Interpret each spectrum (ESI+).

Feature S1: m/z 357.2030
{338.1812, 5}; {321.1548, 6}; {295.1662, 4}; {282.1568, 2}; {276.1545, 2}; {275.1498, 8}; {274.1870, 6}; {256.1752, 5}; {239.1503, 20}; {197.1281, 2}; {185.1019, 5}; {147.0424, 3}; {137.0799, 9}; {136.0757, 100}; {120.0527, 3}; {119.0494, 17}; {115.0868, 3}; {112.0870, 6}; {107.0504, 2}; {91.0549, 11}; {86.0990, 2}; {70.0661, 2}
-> Tentative composition C20H30NaO4+. This spectrum alone may not be enough to confirm it. Much of the strong signal is not assigned to this ion. Retention 3.5 min.

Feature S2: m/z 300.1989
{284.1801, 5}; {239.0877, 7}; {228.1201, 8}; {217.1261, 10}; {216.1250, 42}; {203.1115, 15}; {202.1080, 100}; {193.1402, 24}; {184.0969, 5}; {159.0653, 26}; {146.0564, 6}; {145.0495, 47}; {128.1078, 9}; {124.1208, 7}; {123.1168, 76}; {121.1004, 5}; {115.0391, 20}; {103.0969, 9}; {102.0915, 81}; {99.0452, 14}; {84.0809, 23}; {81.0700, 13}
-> Probably not a sample metabolite as such: magnesium adduct ion, MgC12H31NO4Na+. Confidence 0.56. Retention 3.5 min.

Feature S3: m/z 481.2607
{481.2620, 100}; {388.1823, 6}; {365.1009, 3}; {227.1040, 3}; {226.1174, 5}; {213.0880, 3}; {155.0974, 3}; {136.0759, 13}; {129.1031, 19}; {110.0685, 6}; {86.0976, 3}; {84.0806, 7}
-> Fragments with one fitting formula: 136.0759 C8H10NO+, 84.0806 C5H10N+. Possible markers: 136.0759 (tyrosine immonium), 84.0806 (lysine or pipecolate immonium). No formula scored well. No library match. Retention 3.6 min.

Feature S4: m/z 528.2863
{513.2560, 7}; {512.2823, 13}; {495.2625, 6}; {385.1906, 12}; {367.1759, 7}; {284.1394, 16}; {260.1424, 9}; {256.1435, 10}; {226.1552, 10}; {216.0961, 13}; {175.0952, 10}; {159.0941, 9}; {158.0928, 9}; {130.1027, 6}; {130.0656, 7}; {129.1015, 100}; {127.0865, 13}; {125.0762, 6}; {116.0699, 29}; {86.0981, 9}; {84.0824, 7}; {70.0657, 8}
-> Fragments with one fitting formula: 127.0865 C6H11N2O+, 116.0699 C5H10NO2+, 70.0657 C4H8N+. Ranked ion formulas (unconfirmed): C32H38N3O4+ (70% of fragment height). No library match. Retention 3.7 min.

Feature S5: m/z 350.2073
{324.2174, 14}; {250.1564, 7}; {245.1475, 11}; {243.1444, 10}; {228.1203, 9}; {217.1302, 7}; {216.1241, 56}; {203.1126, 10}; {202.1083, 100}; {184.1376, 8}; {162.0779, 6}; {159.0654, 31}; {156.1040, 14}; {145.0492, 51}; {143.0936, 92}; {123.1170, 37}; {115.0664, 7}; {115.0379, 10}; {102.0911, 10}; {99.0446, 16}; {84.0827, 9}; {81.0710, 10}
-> Ion C18H28N3O4+, likely [M+H]+ of C18H27N3O4; structure open. This scan alone may not settle the call. Confidence 0.78. Retention 3.7 min.

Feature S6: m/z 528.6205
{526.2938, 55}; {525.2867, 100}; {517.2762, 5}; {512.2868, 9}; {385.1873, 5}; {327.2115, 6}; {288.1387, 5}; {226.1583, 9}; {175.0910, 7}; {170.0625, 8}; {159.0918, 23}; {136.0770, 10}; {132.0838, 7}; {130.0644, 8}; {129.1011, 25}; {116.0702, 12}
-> Fragments with one fitting formula: 159.0918 C10H11N2+, 116.0702 C5H10NO2+. Possible markers: 159.0918 (tryptophan immonium). No formula scored well. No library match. Retention 3.7 min.

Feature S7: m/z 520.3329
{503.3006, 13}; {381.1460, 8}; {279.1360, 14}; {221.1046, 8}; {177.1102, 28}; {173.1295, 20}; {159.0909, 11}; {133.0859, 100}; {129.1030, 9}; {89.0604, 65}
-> Tentatively undecaethylene glycol, OCCOCCOCCOCCOCCOCCOCCOCCOCCOCCOCCO (C22H46O12, [M+NH4]+). This spectrum alone may not be enough to confirm it. Confidence 0.51. Retention 3.7 min.
Possible structures for C22H46O12 [M+NH4]+ (probability): undecaethylene glycol, OCCOCCOCCOCCOCCOCCOCCOCCOCCOCCOCCO, p=0.51 | not listed, p=0.49

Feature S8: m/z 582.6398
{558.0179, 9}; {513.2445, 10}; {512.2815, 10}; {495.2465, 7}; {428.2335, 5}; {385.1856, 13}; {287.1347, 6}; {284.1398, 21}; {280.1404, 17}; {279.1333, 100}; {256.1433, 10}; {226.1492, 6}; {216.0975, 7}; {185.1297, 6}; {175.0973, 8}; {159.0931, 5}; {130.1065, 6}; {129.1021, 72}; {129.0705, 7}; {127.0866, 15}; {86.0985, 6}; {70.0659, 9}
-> Fragments with one fitting formula: 129.1021 C6H13N2O+, 129.0705 C10H9+, 127.0866 C6H11N2O+. No formula scored well. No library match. Retention 3.8 min.

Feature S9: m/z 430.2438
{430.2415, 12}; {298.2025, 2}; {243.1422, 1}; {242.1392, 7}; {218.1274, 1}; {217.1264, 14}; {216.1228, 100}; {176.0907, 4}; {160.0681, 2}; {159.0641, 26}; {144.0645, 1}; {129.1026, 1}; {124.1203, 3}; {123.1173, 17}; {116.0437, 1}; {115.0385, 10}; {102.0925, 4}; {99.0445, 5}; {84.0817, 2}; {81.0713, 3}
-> Fragments with one fitting formula: 123.1173 C9H15+, 115.0385 C5H7O3+. No formula scored well. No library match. Retention 3.9 min.

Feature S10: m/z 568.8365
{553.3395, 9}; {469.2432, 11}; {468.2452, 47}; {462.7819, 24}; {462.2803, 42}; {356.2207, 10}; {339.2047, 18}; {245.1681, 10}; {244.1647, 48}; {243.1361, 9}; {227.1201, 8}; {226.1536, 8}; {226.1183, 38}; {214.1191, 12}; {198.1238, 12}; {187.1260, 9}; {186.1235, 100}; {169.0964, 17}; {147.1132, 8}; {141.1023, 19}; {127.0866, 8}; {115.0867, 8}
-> Fragments with one fitting formula: 147.1132 C6H15N2O2+, 141.1023 C7H13N2O+, 115.0867 C5H11N2O+. No formula scored well. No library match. Retention 3.9 min.

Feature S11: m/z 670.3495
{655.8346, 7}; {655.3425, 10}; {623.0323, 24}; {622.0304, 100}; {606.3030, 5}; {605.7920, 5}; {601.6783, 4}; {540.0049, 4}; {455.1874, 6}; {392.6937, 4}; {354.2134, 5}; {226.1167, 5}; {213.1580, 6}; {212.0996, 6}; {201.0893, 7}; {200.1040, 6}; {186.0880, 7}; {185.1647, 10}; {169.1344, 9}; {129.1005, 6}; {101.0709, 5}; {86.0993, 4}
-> Fragments with one fitting formula: 169.1344 C9H17N2O+, 101.0709 C4H9N2O+. No formula scored well. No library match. Retention 3.9 min.

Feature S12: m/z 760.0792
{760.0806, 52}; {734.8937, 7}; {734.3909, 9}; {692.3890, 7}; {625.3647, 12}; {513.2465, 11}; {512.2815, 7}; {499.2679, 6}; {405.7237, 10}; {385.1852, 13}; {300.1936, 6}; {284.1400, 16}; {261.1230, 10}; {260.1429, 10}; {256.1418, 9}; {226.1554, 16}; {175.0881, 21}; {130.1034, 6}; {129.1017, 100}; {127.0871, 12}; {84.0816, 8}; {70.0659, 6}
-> Fragments with one fitting formula: 127.0871 C6H11N2O+, 70.0659 C4H8N+. No formula scored well. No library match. Retention 4.2 min.

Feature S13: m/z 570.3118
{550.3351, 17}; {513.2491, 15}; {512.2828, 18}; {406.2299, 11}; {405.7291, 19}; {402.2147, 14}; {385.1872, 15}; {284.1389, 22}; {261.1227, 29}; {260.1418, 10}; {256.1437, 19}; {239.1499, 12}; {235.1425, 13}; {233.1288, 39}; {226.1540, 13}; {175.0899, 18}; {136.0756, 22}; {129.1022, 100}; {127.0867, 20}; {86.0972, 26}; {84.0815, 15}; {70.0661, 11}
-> Fragments with one fitting formula: 136.0756 C8H10NO+, 129.1022 C6H13N2O+, 127.0867 C6H11N2O+. Possible markers: 136.0756 (tyrosine immonium). No formula scored well. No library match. Retention 4.2 min.

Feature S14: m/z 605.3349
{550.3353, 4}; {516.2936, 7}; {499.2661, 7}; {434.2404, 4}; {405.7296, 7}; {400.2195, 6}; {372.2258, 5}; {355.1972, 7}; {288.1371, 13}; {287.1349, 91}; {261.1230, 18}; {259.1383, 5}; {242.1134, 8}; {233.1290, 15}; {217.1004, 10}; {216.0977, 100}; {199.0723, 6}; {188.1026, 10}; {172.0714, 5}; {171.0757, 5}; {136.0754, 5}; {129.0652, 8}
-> Fragments with one fitting formula: 172.0714 C6H10N3O3+, 129.0652 C5H9N2O2+. No formula scored well. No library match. Retention 4.2 min.

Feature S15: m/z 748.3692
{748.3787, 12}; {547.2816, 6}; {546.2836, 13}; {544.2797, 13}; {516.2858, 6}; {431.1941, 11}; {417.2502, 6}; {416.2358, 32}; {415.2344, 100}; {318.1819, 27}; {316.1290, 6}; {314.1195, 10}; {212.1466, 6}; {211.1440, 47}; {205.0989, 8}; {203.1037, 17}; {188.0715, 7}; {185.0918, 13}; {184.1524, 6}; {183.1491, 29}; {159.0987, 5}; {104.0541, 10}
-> Tentatively CSCCC(NC(=O)C(NC(=O)C(N)C(C)O)C(C)O)C(=O)N1CCCC1C(=O)NC(CC(C)C)C(=O)NC(Cc1c[nH]c2ccccc12)C(=O)O or a related isomer (C35H53N7O9S, [M+H]+). Likely class: Carboxylic acids and derivatives. Confidence 0.56. Retention 4.4 min.
Possible structures for C35H53N7O9S [M+H]+ (probability): CSCCC(NC(=O)C(NC(=O)C(N)C(C)O)C(C)O)C(=O)N1CCCC1C(=O)NC(CC(C)C)C(=O)NC(Cc1c[nH]c2ccccc12)C(=O)O, p=0.56 | CCC(C)C(NC(=O)C1CCCN1C(=O)C(CCSC)NC(=O)C(NC(=O)C(N)C(C)O)C(C)O)C(=O)NC(Cc1c[nH]c2ccccc12)C(=O)O (in silico), p=0.05 | not listed, p=0.39

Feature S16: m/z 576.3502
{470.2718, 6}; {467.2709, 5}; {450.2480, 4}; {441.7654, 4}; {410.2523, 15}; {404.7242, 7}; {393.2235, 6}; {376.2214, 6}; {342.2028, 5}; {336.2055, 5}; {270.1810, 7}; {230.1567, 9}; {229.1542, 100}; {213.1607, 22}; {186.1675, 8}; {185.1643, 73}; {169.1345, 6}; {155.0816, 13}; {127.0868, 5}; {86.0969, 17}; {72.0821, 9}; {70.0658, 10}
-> Tentative composition C28H46N7O6+. This spectrum alone may not be enough to confirm it. Confidence 0.72. Retention 4.4 min.

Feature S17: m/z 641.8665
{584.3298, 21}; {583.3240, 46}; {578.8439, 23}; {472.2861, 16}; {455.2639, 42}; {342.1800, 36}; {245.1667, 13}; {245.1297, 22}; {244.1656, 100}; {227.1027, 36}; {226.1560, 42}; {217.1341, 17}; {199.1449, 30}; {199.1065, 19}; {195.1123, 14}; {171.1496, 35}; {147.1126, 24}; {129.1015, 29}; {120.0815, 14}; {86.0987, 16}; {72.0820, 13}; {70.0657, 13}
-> Fragments with one fitting formula: 171.1496 C9H19N2O+, 147.1126 C6H15N2O2+, 120.0815 C8H10N+. No formula scored well. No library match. Retention 4.4 min.

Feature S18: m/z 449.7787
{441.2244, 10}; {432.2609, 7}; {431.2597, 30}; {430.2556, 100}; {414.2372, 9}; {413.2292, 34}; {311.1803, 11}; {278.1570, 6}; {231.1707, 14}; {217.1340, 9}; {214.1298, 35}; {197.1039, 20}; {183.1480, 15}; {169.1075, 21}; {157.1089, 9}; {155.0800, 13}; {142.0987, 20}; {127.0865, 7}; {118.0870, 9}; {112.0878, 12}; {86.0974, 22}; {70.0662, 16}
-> Fragments with one fitting formula: 127.0865 C6H11N2O+, 118.0870 C5H12NO2+. No formula scored well. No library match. Retention 4.5 min.

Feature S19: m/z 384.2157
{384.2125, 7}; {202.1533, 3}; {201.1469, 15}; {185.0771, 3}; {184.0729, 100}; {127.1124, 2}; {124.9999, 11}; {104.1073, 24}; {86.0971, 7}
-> Tentatively the lipid LPC 8:0 (C16H34NO7P, [M+H]+). Confidence 0.61. Retention 4.5 min.

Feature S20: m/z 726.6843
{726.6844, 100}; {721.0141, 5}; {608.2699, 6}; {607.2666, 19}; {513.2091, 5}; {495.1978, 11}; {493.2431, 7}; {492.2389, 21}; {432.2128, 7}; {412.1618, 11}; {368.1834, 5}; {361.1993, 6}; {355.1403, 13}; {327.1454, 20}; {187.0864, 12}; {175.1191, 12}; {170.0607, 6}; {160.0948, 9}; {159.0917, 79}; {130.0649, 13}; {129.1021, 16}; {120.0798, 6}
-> Fragments with one fitting formula: 159.0917 C10H11N2+, 130.0649 C9H8N+, 129.1021 C6H13N2O+. Possible markers: 159.0917 (tryptophan immonium), 130.0649 (indole methylene). No formula scored well. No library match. Retention 4.6 min.

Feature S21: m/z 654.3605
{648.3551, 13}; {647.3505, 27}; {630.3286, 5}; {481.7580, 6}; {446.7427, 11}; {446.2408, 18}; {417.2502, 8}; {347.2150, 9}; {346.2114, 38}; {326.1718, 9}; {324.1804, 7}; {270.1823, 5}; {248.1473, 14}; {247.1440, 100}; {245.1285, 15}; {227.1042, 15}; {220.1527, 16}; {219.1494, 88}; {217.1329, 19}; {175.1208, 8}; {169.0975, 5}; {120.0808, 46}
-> Fragments with one fitting formula: 169.0975 C8H13N2O2+, 120.0808 C8H10N+. Possible markers: 120.0808 (phenylalanine immonium). No formula scored well. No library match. Retention 4.7 min.

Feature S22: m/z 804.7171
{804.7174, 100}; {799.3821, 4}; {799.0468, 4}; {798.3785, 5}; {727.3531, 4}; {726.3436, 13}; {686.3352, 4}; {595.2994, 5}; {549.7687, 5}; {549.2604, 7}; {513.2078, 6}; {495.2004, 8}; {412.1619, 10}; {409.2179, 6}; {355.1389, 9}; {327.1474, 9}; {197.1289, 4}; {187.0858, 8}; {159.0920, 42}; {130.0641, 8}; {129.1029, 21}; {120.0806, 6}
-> Fragments with one fitting formula: 159.0920 C10H11N2+, 129.1029 C6H13N2O+, 120.0806 C8H10N+. Possible markers: 159.0920 (tryptophan immonium). No formula scored well. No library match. Retention 4.7 min.

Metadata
Source given for the study: food metagenome
Instrument: maXis
Preparation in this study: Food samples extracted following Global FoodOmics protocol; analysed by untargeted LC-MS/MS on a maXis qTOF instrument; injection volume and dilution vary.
Material: goat milk
Method: dilution 1x
Project: GFOP - subsets - Qemistree
Accession: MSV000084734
